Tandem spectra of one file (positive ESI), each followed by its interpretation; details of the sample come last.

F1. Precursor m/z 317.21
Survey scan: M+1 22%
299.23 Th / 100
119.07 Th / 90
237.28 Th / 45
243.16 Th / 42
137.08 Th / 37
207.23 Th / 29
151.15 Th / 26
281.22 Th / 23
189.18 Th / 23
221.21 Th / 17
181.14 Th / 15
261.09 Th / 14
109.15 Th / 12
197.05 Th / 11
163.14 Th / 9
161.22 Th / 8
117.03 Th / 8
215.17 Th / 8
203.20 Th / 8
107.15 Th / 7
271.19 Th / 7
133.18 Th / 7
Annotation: Ion formula probably C20H29O3+. This spectrum alone may not be enough to confirm it. tR 40.6 min. CE 35.

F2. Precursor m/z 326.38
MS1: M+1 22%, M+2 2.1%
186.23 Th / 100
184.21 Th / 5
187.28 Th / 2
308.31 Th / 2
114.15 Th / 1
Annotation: Ion formula probably C22H48N+. A better scan would help confirm this. tR 42.0 min. CE 35.

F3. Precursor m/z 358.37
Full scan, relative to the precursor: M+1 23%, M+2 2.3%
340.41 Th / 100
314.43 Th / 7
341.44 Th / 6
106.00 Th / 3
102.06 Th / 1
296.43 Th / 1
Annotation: Ion formula probably C22H48NO2+. This spectrum alone may not be enough to confirm it. tR 41.3 min. CE 35.

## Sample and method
Listed for the study as a whole: Physcomitrium patens, blank sample
Instrument: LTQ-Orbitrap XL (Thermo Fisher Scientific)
Sample: strain: Gransden; tissue: gametophore; treatment: control; organism: Physcomitrium patens
Data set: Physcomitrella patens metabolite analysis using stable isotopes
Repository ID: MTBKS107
